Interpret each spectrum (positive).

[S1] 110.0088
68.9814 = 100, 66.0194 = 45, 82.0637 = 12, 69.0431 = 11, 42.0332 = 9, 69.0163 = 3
Neutral losses: CO2 to 66.0194. Tentative composition CH4NO5+. A better scan would help confirm this. Much of the strong signal is not assigned to this ion. RT = 3199 s

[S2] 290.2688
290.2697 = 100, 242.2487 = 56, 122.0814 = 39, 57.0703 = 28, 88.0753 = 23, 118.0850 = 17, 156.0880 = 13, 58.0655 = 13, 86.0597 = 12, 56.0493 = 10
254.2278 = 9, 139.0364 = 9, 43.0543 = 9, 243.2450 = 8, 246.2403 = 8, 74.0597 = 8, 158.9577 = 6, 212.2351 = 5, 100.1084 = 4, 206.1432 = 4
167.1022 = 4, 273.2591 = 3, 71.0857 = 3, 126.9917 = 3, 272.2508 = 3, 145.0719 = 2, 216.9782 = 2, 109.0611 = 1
Fragments: 242.2487 C15H32NO+, 122.0814 C4H12NO3+, 57.0703 C4H9+. Tentatively N,N-bis(2-hydroxyethyl)dodecan-1-amine oxide, CCCCCCCCCCCC[N+]([O-])(CCO)CCO or a related isomer (C16H35NO3, [M+H]+). (p = 0.52). RT = 3200 s.
Chance of each structure for C16H35NO3 [M+H]+: N,N-bis(2-hydroxyethyl)dodecan-1-amine oxide, CCCCCCCCCCCC[N+]([O-])(CCO)CCO: 0.52; other: 0.48

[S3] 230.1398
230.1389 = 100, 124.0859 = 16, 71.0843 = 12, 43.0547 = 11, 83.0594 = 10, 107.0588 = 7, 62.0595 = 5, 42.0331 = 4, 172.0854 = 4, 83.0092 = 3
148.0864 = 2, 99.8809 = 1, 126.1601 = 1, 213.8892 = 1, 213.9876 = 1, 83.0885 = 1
Ion formula C12H16N5+; adduct and structure open. Likely class: Diazines. A better scan would help confirm this. (p = 0.92). RT = 3202 s

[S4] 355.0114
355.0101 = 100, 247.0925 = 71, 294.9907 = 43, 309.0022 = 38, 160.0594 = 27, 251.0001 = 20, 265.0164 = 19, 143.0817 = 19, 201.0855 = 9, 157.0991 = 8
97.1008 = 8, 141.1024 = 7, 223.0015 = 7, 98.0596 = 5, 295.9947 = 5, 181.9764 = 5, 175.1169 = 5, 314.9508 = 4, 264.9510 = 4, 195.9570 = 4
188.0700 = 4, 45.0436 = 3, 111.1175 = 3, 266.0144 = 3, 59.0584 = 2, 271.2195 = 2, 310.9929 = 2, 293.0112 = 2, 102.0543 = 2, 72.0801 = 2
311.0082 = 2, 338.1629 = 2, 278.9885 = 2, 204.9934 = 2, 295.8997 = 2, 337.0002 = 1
Neutral losses: C2H4O2 to 294.9907. Low-mass fragments fit 141.1024 C7H13N2O+, 97.1008 C7H13+. RT = 3211 s

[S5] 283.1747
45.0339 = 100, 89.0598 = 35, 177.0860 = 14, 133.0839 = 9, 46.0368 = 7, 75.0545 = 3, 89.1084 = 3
Assigned ions: 89.0598 C4H9O2+, 45.0339 C2H5O+. [M+H]+ of C12H26O7; best candidate, uncertain: Hexaethylene glycol, OCCOCCOCCOCCOCCOCCO. (p = 0.69). RT = 3214 s.
Chance of each structure for C12H26O7 [M+H]+: Hexaethylene glycol, OCCOCCOCCOCCOCCOCCO: 0.69; other: 0.31

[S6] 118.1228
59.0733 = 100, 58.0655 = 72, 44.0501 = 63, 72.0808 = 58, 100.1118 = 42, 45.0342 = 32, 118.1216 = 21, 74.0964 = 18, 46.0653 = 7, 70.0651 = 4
Neutral losses: H2O to 100.1118, C2H6O to 72.0808. Fragments: 72.0808 C4H10N+, 58.0655 C3H8N+, 44.0501 C2H6N+. Likely N,N-Diethylethanolamine, CCN(CC)CCO (C6H15NO, [M+H]+). (p = 0.80). RT = 3215 s.
Chance of each structure for C6H15NO [M+H]+: N,N-Diethylethanolamine, CCN(CC)CCO: 0.80; other: 0.20

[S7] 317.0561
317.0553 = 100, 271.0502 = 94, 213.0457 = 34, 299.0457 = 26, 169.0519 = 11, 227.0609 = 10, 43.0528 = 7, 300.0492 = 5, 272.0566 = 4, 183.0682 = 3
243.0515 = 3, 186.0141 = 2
Neutral losses: H2O to 299.0457, CH2O2 to 271.0502. Tentative formulas, best first: C13H14N2NaO4S+ (75% of fragment height). RT = 3222 s

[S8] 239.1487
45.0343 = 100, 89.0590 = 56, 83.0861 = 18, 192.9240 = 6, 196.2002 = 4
Fragment formulas: 89.0590 C4H9O2+, 45.0343 C2H5O+. [M+H]+ of C10H22O6; best candidate, uncertain: pentaethylene glycol, OCCOCCOCCOCCOCCO. (p = 0.61). RT = 3227 s.
Chance of each structure for C10H22O6 [M+H]+: pentaethylene glycol, OCCOCCOCCOCCOCCO: 0.61; other: 0.39

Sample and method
Species: Homo sapiens
Acquired on: 6545 Q-TOF LC/MS
Sample metadata: dose: 15 uL injection
Dataset: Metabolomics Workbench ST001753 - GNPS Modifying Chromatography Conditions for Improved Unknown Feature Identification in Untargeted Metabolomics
